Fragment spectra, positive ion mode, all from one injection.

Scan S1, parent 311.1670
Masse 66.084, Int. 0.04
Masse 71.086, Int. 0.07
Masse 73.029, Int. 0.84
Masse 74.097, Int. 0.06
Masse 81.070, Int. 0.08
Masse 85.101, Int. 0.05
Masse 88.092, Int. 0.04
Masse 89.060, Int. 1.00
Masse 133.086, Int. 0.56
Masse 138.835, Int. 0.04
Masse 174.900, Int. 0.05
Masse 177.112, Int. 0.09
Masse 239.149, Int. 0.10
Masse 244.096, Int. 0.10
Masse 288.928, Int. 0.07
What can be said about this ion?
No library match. No formula scored well. Small ions: 89.060 C4H9O2+, 81.070 C6H9+, 74.097 C4H12N+, 73.029 C3H5O2+, 71.086 C5H11+. Often a marker: 89.060 (polyethylene glycol unit); isomers are possible. RT = 0.1 min

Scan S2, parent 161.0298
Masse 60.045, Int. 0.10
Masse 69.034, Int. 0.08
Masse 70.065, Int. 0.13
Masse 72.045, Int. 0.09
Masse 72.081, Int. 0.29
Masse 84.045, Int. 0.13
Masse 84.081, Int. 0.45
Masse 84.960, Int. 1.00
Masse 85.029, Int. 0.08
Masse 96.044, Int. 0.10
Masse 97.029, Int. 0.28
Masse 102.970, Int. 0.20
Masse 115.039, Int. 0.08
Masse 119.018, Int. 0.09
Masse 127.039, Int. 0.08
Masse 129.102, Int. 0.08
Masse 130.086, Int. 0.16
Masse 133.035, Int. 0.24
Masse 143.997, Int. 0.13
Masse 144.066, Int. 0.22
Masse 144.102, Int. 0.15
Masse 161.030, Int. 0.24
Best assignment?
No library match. No formula scored well. Losses from the precursor: CO to 133.035. RT = 0.2 min

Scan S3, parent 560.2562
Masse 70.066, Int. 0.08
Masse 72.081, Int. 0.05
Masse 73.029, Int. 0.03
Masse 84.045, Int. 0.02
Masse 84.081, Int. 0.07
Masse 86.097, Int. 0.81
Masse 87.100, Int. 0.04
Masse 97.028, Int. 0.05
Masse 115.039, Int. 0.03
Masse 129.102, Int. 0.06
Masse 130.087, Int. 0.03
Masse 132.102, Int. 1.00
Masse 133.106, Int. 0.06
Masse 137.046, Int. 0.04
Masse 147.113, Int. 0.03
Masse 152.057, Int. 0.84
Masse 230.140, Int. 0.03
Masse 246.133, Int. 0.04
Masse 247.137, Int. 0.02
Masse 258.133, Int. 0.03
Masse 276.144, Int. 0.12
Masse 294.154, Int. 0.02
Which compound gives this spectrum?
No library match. No formula scored well. Small ions: 86.097 C5H12N+, 84.081 C5H10N+, 70.066 C4H8N+. Often a marker: 86.097 (leucine or isoleucine immonium); isomers are possible. RT = 0.4 min

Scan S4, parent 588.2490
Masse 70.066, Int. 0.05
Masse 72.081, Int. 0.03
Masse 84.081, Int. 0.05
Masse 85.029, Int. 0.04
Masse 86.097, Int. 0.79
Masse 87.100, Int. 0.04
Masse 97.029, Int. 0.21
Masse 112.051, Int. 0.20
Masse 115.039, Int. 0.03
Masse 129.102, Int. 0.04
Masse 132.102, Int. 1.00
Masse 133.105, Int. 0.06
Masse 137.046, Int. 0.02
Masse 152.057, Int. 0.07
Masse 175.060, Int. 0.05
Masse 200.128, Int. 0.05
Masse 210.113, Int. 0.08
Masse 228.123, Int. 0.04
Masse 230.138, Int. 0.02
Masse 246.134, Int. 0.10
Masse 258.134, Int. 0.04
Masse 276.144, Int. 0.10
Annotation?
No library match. No formula scored well. Small ions: 86.097 C5H12N+, 70.066 C4H8N+. Often a marker: 86.097 (leucine or isoleucine immonium); isomers are possible. RT = 0.4 min

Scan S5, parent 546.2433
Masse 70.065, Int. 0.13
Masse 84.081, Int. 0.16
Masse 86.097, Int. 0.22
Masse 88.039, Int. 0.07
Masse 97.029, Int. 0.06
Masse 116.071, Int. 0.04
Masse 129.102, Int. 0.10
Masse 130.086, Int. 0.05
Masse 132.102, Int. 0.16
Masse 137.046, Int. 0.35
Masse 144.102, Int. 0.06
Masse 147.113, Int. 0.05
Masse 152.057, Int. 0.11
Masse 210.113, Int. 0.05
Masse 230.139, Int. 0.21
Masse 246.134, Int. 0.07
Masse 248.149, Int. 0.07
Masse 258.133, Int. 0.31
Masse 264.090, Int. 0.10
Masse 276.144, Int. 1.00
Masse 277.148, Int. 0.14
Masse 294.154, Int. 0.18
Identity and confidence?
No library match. No formula scored well. Small ions: 88.039 C3H6NO2+, 86.097 C5H12N+, 84.081 C5H10N+, 70.065 C4H8N+. Often a marker: 86.097 (leucine or isoleucine immonium), 84.081 (lysine or pipecolate immonium); isomers are possible. RT = 0.4 min

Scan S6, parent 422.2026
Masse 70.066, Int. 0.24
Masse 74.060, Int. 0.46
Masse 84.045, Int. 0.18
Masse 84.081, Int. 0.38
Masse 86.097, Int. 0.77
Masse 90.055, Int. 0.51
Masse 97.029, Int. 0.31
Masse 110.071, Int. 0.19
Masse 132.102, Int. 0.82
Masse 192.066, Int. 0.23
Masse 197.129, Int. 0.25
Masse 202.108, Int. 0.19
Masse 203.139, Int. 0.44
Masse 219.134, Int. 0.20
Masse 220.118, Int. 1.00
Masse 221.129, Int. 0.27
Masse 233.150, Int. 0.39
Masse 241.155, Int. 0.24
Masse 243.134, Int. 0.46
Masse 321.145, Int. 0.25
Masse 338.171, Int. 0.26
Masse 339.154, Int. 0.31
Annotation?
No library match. No formula scored well. Small ions: 90.055 C3H8NO2+, 86.097 C5H12N+, 84.081 C5H10N+, 84.045 C4H6NO+, 74.060 C3H8NO+, 70.066 C4H8N+. Often a marker: 86.097 (leucine or isoleucine immonium), 84.081 (lysine or pipecolate immonium), 84.045 (glutamate or glutamine fragment); isomers are possible. RT = 0.6 min

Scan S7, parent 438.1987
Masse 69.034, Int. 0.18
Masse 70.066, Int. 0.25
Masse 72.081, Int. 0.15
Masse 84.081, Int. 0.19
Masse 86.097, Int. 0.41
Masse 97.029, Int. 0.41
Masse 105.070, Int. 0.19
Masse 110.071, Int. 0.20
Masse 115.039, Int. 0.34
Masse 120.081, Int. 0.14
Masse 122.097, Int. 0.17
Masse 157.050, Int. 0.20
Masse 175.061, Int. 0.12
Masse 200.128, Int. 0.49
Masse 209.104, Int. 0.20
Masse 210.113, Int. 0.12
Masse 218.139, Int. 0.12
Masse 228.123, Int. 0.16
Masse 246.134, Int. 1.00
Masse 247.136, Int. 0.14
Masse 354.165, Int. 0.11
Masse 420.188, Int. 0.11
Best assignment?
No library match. Ranked ion formulas (unconfirmed): C18H32NO11+, score 0.83. Under C18H32NO11+: peaks explained: 420.188 C18H30NO10+, 246.134 C11H20NO5+, 228.123 C11H18NO4+, 218.139 C10H20NO4+, 210.113 C11H16NO3+, 200.128 C10H18NO3+, 175.061 C7H11O5+, 157.050 C7H9O4+, 122.097 C8H12N+, 115.039 C5H7O3+, 105.070 C8H9+, 97.029 C5H5O2+, 86.097 C5H12N+, 84.081 C5H10N+, 72.081 C4H10N+, 70.066 C4H8N+, 69.034 C4H5O+. Losses from the precursor: H2O to 420.188. RT = 0.7 min

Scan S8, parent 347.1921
Masse 60.045, Int. 0.26 <C2H6NO+>
Masse 70.066, Int. 0.17 <C4H8N+>
Masse 72.081, Int. 0.44 <C4H10N+>
Masse 74.060, Int. 0.37 <C3H8NO+>
Masse 84.081, Int. 0.14 <C5H10N+>
Masse 86.097, Int. 1.00 <C5H12N+>
Masse 87.055, Int. 0.19 <C3H7N2O+>
Masse 105.066, Int. 0.21 <C3H9N2O2+>
Masse 129.066, Int. 0.15 <C5H9N2O2+>
Masse 132.102, Int. 0.28 <C6H14NO2+>
Masse 143.082, Int. 0.26 <C6H11N2O2+>
Masse 171.077, Int. 0.31 <C7H11N2O3+>
Masse 185.165, Int. 0.39 <C10H21N2O+>
Masse 186.113, Int. 0.57 <C9H16NO3+>
Masse 188.103, Int. 0.40 <C7H14N3O3+>
Masse 201.124, Int. 0.17 <C9H17N2O3+>
Masse 213.160, Int. 0.15 <C11H21N2O2+>
Masse 215.140, Int. 0.15 <C10H19N2O3+>
Masse 216.098, Int. 0.53 <C8H14N3O4+>
Masse 293.149, Int. 0.27
Masse 311.160, Int. 0.27
Masse 329.180, Int. 0.30
Annotation?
C14H27N4O6+; most likely C14H26N4O6 as [M+H]+. No structure assigned. This scan alone may not settle the call. Confidence 0.86. RT = 0.7 min.
Candidates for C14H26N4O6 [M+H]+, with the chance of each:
  10% Ser-Gln-Ile, CCC(C)C(NC(=O)C(CCC(N)=O)NC(=O)C(N)CO)C(=O)O
  4% Gln-Ser-Ile, CCC(C)C(NC(=O)C(CO)NC(=O)C(N)CCC(N)=O)C(=O)O
  3% Ser-Gln-Leu, CC(C)CC(NC(=O)C(CCC(N)=O)NC(=O)C(N)CO)C(=O)O
  3% Gln-Ser-Leu, CC(C)CC(NC(=O)C(CO)NC(=O)C(N)CCC(N)=O)C(=O)O
  80% something else

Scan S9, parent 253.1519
Masse 60.045, Int. 0.10 <C2H6NO+>
Masse 69.070, Int. 0.07 <C5H9+>
Masse 70.066, Int. 0.13 <C4H8N+>
Masse 72.081, Int. 0.10 <C4H10N+>
Masse 84.081, Int. 0.43 <C5H10N+>
Masse 86.097, Int. 0.28 <C5H12N+>
Masse 87.044, Int. 0.10 <C4H7O2+>
Masse 104.107, Int. 0.12 <C5H14NO+>
Masse 105.070, Int. 0.64 <C8H9+>
Masse 120.081, Int. 0.22
Masse 129.102, Int. 0.10
Masse 130.086, Int. 0.08 <C6H12NO2+>
Masse 134.097, Int. 0.23 <C9H12N+>
Masse 140.034, Int. 1.00
Masse 140.068, Int. 0.11 <C5H11NNaO2+>
Masse 148.112, Int. 0.76 <C10H14N+>
Masse 149.116, Int. 0.08
Masse 154.084, Int. 0.08 <C6H13NNaO2+>
Masse 166.087, Int. 0.16 <C9H12NO2+>
Masse 195.113, Int. 0.33
Masse 236.128, Int. 0.93
Masse 253.153, Int. 0.62 <C11H22N2NaO3+ precursor>
Identity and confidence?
C11H22N2NaO3+; most likely C11H22N2O3 as [M+Na]+. No structure assigned. Class: Carboxylic acids and derivatives. This scan alone may not settle the call. Confidence 0.86. RT = 0.8 min

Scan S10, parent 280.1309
Masse 70.066, Int. 0.25 <C4H8N+>
Masse 72.081, Int. 0.15 <C4H10N+>
Masse 84.081, Int. 0.24 <C5H10N+>
Masse 86.097, Int. 0.42 <C5H12N+>
Masse 87.056, Int. 0.12 <C3H7N2O+>
Masse 116.071, Int. 0.05 <C5H10NO2+>
Masse 120.081, Int. 1.00
Masse 121.084, Int. 0.08
Masse 129.102, Int. 0.16
Masse 130.086, Int. 0.08 <C6H12NO2+>
Masse 147.113, Int. 0.06
Masse 166.086, Int. 0.08 <C9H12NO2+>
Masse 173.129, Int. 0.12
Masse 175.087, Int. 0.10 <C10H11N2O+>
Masse 175.120, Int. 0.06
Masse 177.103, Int. 0.84 <C10H13N2O+>
Masse 178.106, Int. 0.09
Masse 200.071, Int. 0.15 <C12H10NO2+>
Masse 201.124, Int. 0.14
Masse 205.097, Int. 0.11 <C11H13N2O2+>
Masse 221.093, Int. 0.07 <C11H13N2O3+>
Masse 246.076, Int. 0.12
Which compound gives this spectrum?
Tentatively asparaginyl-phenylalanine, NC(=O)CC(N)C(=O)NC(Cc1ccccc1)C(=O)O or a related isomer (C13H17N3O4, [M+H]+). Class: Carboxylic acids and derivatives. Confidence 0.68. RT = 0.9 min.
Candidates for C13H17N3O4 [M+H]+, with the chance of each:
  68% asparaginyl-phenylalanine, NC(=O)CC(N)C(=O)NC(Cc1ccccc1)C(=O)O
  32% something else

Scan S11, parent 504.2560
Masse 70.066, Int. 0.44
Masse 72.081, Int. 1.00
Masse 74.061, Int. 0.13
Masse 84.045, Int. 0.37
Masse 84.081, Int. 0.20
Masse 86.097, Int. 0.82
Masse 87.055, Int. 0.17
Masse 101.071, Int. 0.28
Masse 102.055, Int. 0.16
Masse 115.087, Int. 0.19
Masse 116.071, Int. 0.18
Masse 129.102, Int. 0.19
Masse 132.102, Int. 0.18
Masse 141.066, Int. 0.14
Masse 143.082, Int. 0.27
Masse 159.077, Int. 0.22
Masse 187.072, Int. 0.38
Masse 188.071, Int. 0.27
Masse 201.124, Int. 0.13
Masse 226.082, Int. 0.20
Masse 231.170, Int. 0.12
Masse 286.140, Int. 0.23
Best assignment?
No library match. Ranked ion formulas (unconfirmed): C22H38N3O10+, score 0.09. Small ions: 132.102 C6H14NO2+, 116.071 C5H10NO2+, 115.087 C5H11N2O+, 102.055 C4H8NO2+, 101.071 C4H9N2O+, 87.055 C3H7N2O+, 86.097 C5H12N+, 84.081 C5H10N+, 84.045 C4H6NO+, 74.061 C3H8NO+, 72.081 C4H10N+, 70.066 C4H8N+. Often a marker: 86.097 (leucine or isoleucine immonium), 84.081 (lysine or pipecolate immonium), 84.045 (glutamate or glutamine fragment); isomers are possible. RT = 0.9 min

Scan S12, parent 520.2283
Masse 60.045, Int. 0.21 <C2H6NO+>
Masse 70.066, Int. 0.47 <C4H8N+>
Masse 72.081, Int. 0.44 <C4H10N+>
Masse 74.060, Int. 0.13 <C3H8NO+>
Masse 84.045, Int. 0.24 <C4H6NO+>
Masse 84.081, Int. 0.23 <C5H10N+>
Masse 86.097, Int. 1.00 <C5H12N+>
Masse 88.040, Int. 0.16 <C3H6NO2+>
Masse 102.055, Int. 0.32 <C4H8NO2+>
Masse 124.040, Int. 0.14 <C6H6NO2+>
Masse 132.102, Int. 0.71 <C6H14NO2+>
Masse 141.066, Int. 0.59 <C6H9N2O2+>
Masse 159.077, Int. 0.93 <C6H11N2O3+>
Masse 173.128, Int. 0.26 <C8H17N2O2+>
Masse 175.072, Int. 0.32 <C6H11N2O4+>
Masse 187.072, Int. 0.81 <C7H11N2O4+>
Masse 201.124, Int. 0.19 <C9H17N2O3+>
Masse 203.067, Int. 0.48 <C7H11N2O5+>
Masse 219.135, Int. 0.29 <C9H19N2O4+>
Masse 302.098, Int. 0.23 <C11H16N3O7+>
Masse 316.152, Int. 0.16
Masse 389.130, Int. 0.23 <C14H21N4O9+>
What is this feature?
Ion formula probably C20H34N5O11+. This scan alone may not settle the call. Confidence 0.68. RT = 1.2 min

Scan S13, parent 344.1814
Masse 70.066, Int. 1.00 <C4H8N+>
Masse 72.081, Int. 0.26 <C4H10N+>
Masse 84.081, Int. 0.10 <C5H10N+>
Masse 86.097, Int. 0.57 <C5H12N+>
Masse 88.040, Int. 0.07 <C3H6NO2+>
Masse 89.060, Int. 0.07 <C4H9O2+>
Masse 105.034, Int. 0.15 <C7H5O+>
Masse 116.071, Int. 0.15 <C5H10NO2+>
Masse 129.102, Int. 0.07
Masse 132.102, Int. 0.11 <C6H14NO2+>
Masse 143.082, Int. 0.07 <C6H11N2O2+>
Masse 153.102, Int. 0.07 <C8H13N2O+>
Masse 155.082, Int. 0.10 <C7H11N2O2+>
Masse 163.076, Int. 0.19 <C10H11O2+>
Masse 185.092, Int. 0.37 <C8H13N2O3+>
Masse 200.140, Int. 0.15 <C9H18N3O2+>
Masse 213.087, Int. 0.16 <C9H13N2O4+>
Masse 229.155, Int. 0.35 <C11H21N2O3+>
Masse 267.134, Int. 0.13 <C13H19N2O4+>
Masse 309.144, Int. 0.17 <C15H21N2O5+>
Masse 326.169, Int. 0.07
Masse 344.182, Int. 0.10 <C15H26N3O6+ precursor>
Identity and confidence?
Tentatively Asp-Pro-Ile, CCC(C)C(NC(=O)C1CCCN1C(=O)C(N)CC(=O)O)C(=O)O or a related isomer (C15H25N3O6, [M+H]+). Confidence 0.52. RT = 1.3 min.
Candidates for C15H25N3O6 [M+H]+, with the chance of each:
  24% Asp-Pro-Ile, CCC(C)C(NC(=O)C1CCCN1C(=O)C(N)CC(=O)O)C(=O)O
  16% Asp-Pro-Leu, CC(C)CC(NC(=O)C1CCCN1C(=O)C(N)CC(=O)O)C(=O)O
  60% something else

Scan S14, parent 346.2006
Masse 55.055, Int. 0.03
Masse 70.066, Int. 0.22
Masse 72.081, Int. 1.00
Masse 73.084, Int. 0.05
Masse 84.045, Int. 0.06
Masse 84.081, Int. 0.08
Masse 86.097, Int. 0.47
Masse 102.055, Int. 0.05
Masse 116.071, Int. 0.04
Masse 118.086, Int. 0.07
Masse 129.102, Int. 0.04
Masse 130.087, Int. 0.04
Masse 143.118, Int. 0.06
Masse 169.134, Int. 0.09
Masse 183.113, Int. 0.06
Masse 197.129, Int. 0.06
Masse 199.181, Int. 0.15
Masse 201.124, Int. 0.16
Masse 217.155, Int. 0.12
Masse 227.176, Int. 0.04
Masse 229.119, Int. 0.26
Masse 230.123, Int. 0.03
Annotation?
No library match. No formula scored well. Small ions: 118.086 C5H12NO2+, 102.055 C4H8NO2+, 86.097 C5H12N+, 84.081 C5H10N+, 84.045 C4H6NO+, 72.081 C4H10N+, 70.066 C4H8N+. Often a marker: 86.097 (leucine or isoleucine immonium), 70.066 (proline immonium); isomers are possible. RT = 1.3 min

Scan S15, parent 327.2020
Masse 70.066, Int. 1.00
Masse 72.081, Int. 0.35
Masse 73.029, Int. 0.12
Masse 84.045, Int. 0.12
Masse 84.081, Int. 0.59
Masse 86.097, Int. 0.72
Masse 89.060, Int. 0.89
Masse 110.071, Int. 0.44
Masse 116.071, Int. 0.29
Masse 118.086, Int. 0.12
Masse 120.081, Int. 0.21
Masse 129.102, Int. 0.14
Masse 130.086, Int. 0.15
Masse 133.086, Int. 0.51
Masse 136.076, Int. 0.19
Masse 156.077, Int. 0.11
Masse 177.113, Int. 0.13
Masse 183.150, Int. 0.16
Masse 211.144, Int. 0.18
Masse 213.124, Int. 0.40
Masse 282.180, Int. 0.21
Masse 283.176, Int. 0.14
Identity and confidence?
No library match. Ranked ion formulas (unconfirmed): C15H27N4O4+, score 0.25. Losses from the precursor: CH3NO to 282.180. Small ions: 136.076 C8H10NO+, 118.086 C5H12NO2+, 116.071 C5H10NO2+, 89.060 C4H9O2+, 86.097 C5H12N+, 84.081 C5H10N+, 84.045 C4H6NO+, 73.029 C3H5O2+, 72.081 C4H10N+, 70.066 C4H8N+. Often a marker: 136.076 (tyrosine immonium), 89.060 (polyethylene glycol unit), 86.097 (leucine or isoleucine immonium); isomers are possible. RT = 1.3 min

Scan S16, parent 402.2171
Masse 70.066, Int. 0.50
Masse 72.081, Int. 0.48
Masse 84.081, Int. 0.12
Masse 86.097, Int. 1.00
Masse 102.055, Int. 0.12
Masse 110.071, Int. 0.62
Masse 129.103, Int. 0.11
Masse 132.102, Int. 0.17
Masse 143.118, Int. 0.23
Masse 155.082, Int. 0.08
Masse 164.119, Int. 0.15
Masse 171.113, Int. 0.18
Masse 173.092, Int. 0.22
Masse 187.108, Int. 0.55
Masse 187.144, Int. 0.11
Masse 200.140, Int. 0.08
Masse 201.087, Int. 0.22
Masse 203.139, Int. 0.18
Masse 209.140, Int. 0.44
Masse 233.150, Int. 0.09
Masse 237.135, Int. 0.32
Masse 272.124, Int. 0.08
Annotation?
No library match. No formula scored well. Small ions: 102.055 C4H8NO2+, 86.097 C5H12N+, 84.081 C5H10N+, 72.081 C4H10N+, 70.066 C4H8N+. Often a marker: 86.097 (leucine or isoleucine immonium), 70.066 (proline immonium); isomers are possible. RT = 1.4 min

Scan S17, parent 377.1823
Masse 56.050, Int. 0.09 <C3H6N+>
Masse 70.066, Int. 1.00 <C4H8N+>
Masse 72.081, Int. 0.41 <C4H10N+>
Masse 84.045, Int. 0.12 <C4H6NO+>
Masse 84.081, Int. 0.26 <C5H10N+>
Masse 86.097, Int. 0.58 <C5H12N+>
Masse 99.055, Int. 0.11 <C4H7N2O+>
Masse 104.053, Int. 0.25
Masse 110.072, Int. 0.17 <C5H8N3+>
Masse 116.071, Int. 0.38 <C5H10NO2+>
Masse 120.081, Int. 0.35
Masse 129.102, Int. 0.14
Masse 130.087, Int. 0.08 <C6H12NO2+>
Masse 136.076, Int. 0.17 <C8H10NO+>
Masse 169.134, Int. 0.43 <C9H17N2O+>
Masse 187.087, Int. 0.13 <C11H11N2O+>
Masse 188.071, Int. 0.30 <C11H10NO2+>
Masse 197.129, Int. 0.20 <C10H17N2O2+>
Masse 205.098, Int. 0.10 <C11H13N2O2+>
Masse 230.112, Int. 0.08
Masse 235.144, Int. 0.08 <C13H19N2O2+>
Masse 262.119, Int. 0.08 <C13H16N3O3+>
Which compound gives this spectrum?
Ion formula probably C18H25N4O5+. The call may need more than this one scan. Confidence 0.54. RT = 1.5 min.
Candidates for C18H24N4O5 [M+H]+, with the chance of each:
  30% Asn-Pro-Phe, NC(=O)CC(N)C(=O)N1CCCC1C(=O)NC(Cc1ccccc1)C(=O)O
  70% something else

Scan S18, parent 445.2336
Masse 70.066, Int. 1.00 <C4H8N+>
Masse 71.069, Int. 0.04
Masse 72.081, Int. 0.34 <C4H10N+>
Masse 74.060, Int. 0.10 <C3H8NO+>
Masse 84.045, Int. 0.04 <C4H6NO+>
Masse 84.081, Int. 0.09 <C5H10N+>
Masse 86.097, Int. 0.28 <C5H12N+>
Masse 116.071, Int. 0.07 <C5H10NO2+>
Masse 129.102, Int. 0.05
Masse 132.102, Int. 0.04 <C6H14NO2+>
Masse 183.113, Int. 0.05 <C9H15N2O2+>
Masse 186.111, Int. 0.05
Masse 199.108, Int. 0.06 <C9H15N2O3+>
Masse 200.140, Int. 0.05
Masse 201.124, Int. 0.20 <C9H17N2O3+>
Masse 214.119, Int. 0.09
Masse 215.140, Int. 0.08 <C10H19N2O3+>
Masse 217.119, Int. 0.93 <C9H17N2O4+>
Masse 218.122, Int. 0.09
Masse 228.135, Int. 0.04
Masse 229.155, Int. 0.24 <C11H21N2O3+>
Masse 233.150, Int. 0.07 <C10H21N2O4+>
Best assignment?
Ion formula probably C24H33N2O6+. The call may need more than this one scan. Confidence 0.61. RT = 1.6 min.
Candidates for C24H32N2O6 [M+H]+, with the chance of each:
  30% JBIR-94, COc1cc(CCC(=O)NCCCCNC(=O)CCc2ccc(O)c(OC)c2)ccc1O
  70% something else

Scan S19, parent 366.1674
Masse 70.066, Int. 0.34 <C4H8N+>
Masse 72.081, Int. 0.45 <C4H10N+>
Masse 84.045, Int. 0.19 <C4H6NO+>
Masse 84.081, Int. 0.27 <C5H10N+>
Masse 86.097, Int. 0.49 <C5H12N+>
Masse 100.076, Int. 0.09 <C5H10NO+>
Masse 102.055, Int. 0.56 <C4H8NO2+>
Masse 110.071, Int. 0.11 <C5H8N3+>
Masse 116.071, Int. 0.10 <C5H10NO2+>
Masse 120.081, Int. 1.00
Masse 121.084, Int. 0.08
Masse 129.102, Int. 0.13
Masse 130.087, Int. 0.07 <C6H12NO2+>
Masse 155.082, Int. 0.36 <C7H11N2O2+>
Masse 166.087, Int. 0.60 <C9H12NO2+>
Masse 173.092, Int. 0.92 <C7H13N2O3+>
Masse 174.096, Int. 0.07
Masse 187.108, Int. 0.08 <C8H15N2O3+>
Masse 201.087, Int. 0.53 <C8H13N2O4+>
Masse 219.150, Int. 0.26 <C13H19N2O+>
Masse 268.127, Int. 0.11
Masse 277.118, Int. 0.07 <C14H17N2O4+>
Identity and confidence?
Tentatively Glu-Ala-Phe, CC(NC(=O)C(N)CCC(=O)O)C(=O)NC(Cc1ccccc1)C(=O)O or a related isomer (C17H23N3O6, [M+H]+). Confidence 0.52. RT = 1.6 min.
Candidates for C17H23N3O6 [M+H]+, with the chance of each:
  42% Glu-Ala-Phe, CC(NC(=O)C(N)CCC(=O)O)C(=O)NC(Cc1ccccc1)C(=O)O
  58% something else

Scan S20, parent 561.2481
Masse 70.066, Int. 0.87 <C4H8N+>
Masse 72.081, Int. 0.54 <C4H10N+>
Masse 84.045, Int. 0.18 <C4H6NO+>
Masse 84.081, Int. 0.27 <C5H10N+>
Masse 86.097, Int. 1.00 <C5H12N+>
Masse 102.055, Int. 0.19 <C4H8NO2+>
Masse 110.072, Int. 0.16 <C5H8N3+>
Masse 116.070, Int. 0.17 <C5H10NO2+>
Masse 132.102, Int. 0.38 <C6H14NO2+>
Masse 136.076, Int. 0.29 <C8H10NO+>
Masse 143.118, Int. 0.17 <C7H15N2O+>
Masse 173.092, Int. 0.16 <C7H13N2O3+>
Masse 185.056, Int. 0.22
Masse 187.108, Int. 0.35 <C8H15N2O3+>
Masse 189.124, Int. 0.21 <C8H17N2O3+>
Masse 201.124, Int. 0.18 <C9H17N2O3+>
Masse 203.067, Int. 0.25
Masse 217.119, Int. 0.25
Masse 231.062, Int. 0.85
Masse 231.097, Int. 0.19
Masse 302.098, Int. 0.76 <C11H16N3O7+>
Masse 373.136, Int. 0.19 <C14H21N4O8+>
Which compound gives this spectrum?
C22H37N6O11+; most likely C22H36N6O11 as [M+H]+. No structure assigned. Confidence 0.85. RT = 1.7 min

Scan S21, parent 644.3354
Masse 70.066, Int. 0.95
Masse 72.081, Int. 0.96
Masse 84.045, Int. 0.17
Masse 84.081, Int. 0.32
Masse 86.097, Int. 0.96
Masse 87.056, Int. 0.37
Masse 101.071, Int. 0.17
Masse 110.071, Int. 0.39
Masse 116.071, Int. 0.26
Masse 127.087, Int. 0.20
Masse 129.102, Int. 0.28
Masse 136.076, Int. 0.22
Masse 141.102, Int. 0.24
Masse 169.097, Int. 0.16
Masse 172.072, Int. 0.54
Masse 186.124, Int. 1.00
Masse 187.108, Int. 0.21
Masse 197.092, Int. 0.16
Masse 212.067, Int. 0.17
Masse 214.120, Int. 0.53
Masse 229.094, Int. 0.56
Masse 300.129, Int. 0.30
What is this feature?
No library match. No formula scored well. Small ions: 136.076 C8H10NO+, 116.071 C5H10NO2+, 101.071 C4H9N2O+, 87.056 C3H7N2O+, 86.097 C5H12N+, 84.081 C5H10N+, 84.045 C4H6NO+, 72.081 C4H10N+, 70.066 C4H8N+. Often a marker: 136.076 (tyrosine immonium), 86.097 (leucine or isoleucine immonium), 84.081 (lysine or pipecolate immonium); isomers are possible. RT = 1.7 min

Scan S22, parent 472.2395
Masse 70.066, Int. 1.00 <C4H8N+>
Masse 72.081, Int. 0.21 <C4H10N+>
Masse 84.045, Int. 0.13 <C4H6NO+>
Masse 84.081, Int. 0.17 <C5H10N+>
Masse 86.097, Int. 0.47 <C5H12N+>
Masse 87.055, Int. 0.08 <C3H7N2O+>
Masse 101.071, Int. 0.13 <C4H9N2O+>
Masse 102.055, Int. 0.07 <C4H8NO2+>
Masse 110.071, Int. 0.13 <C5H8N3+>
Masse 116.071, Int. 0.11 <C5H10NO2+>
Masse 129.103, Int. 0.08
Masse 130.086, Int. 0.06 <C6H12NO2+>
Masse 136.076, Int. 0.11 <C8H10NO+>
Masse 155.082, Int. 0.05 <C7H11N2O2+>
Masse 187.108, Int. 0.15 <C8H15N2O3+>
Masse 200.140, Int. 0.11 <C9H18N3O2+>
Masse 215.139, Int. 0.10 <C10H19N2O3+>
Masse 228.135, Int. 0.09 <C10H18N3O3+>
Masse 229.155, Int. 0.72 <C11H21N2O3+>
Masse 230.158, Int. 0.05
Masse 243.109, Int. 0.08
Masse 245.113, Int. 0.06 <C10H17N2O5+>
Annotation?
Ion formula C20H34N5O8+; adduct and structure open. This scan alone may not settle the call. Confidence 0.91. RT = 1.7 min

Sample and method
Sample origin: Mus musculus
Instrument: QExactive
Time: 1 week
Strain: DBA/2J
Material: feces
Project: Mouse Paroxetine administration
MassIVE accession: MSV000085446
